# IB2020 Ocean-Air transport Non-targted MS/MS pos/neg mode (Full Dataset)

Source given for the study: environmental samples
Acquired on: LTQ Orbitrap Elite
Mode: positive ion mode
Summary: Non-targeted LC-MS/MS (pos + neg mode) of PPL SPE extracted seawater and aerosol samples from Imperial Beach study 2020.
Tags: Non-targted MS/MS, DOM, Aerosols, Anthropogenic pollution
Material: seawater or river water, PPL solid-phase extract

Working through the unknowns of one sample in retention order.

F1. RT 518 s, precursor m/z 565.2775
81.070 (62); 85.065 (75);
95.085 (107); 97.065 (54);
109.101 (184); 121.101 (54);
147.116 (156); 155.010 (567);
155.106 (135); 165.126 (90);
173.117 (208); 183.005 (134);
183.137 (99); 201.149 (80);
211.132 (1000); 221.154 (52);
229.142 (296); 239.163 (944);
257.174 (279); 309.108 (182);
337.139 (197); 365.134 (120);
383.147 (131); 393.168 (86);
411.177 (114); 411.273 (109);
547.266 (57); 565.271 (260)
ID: Fragments with one fitting formula: 173.117 C9H17O3+, 165.126 C11H17O+, 155.106 C9H15O2+, 147.116 C11H15+, 109.101 C8H13+, 97.065 C6H9O+, 95.085 C7H11+, 85.065 C5H9O+, 81.070 C6H9+. Candidate ion formulas, none certain: C31H42NaO8+ (score 0.15, explains 96%).

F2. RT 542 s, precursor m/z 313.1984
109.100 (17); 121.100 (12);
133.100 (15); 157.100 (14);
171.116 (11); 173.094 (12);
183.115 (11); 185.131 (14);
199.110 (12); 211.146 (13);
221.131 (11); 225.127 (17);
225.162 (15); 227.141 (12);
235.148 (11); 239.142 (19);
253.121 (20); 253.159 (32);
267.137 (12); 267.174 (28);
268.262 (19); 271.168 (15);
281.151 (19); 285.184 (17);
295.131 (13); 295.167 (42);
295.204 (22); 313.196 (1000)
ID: Fragments with one fitting formula: 171.116 C13H15+, 157.100 C12H13+, 133.100 C10H13+, 109.100 C8H13+.

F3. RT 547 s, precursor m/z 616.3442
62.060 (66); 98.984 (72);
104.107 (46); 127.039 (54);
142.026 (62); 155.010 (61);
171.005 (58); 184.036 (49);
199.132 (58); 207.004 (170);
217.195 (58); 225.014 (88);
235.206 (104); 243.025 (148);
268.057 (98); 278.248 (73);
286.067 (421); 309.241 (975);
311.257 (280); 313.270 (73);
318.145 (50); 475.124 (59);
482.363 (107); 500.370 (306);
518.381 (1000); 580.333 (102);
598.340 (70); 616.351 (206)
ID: Ion C27H55NO12P+, likely [M+H]+ of C27H54NO12P; structure open. A better scan would help confirm this.
Annotated peaks: 62.060: C2H8NO+ | 98.984: H4O4P+ | 104.107: C5H14NO+ | 127.039: C6H7O3+ | 142.026: C2H9NO4P+ | 155.010: C3H8O5P+ | 171.005: C3H8O6P+ | 184.036: C4H11NO5P+ | 199.132: C11H19O3+ | 207.004: C6H8O6P+ | 217.195: C16H25+ | 225.014: C6H10O7P+ | 243.025: C6H12O8P+ | 268.057: C8H15NO7P+ | 278.248: C18H32NO+ | 286.067: C8H17NO8P+ | 309.241: C19H33O3+ | 311.257: C19H35O3+ | 318.145: C14H25NO5P+ | 500.370: C24H55NO7P+
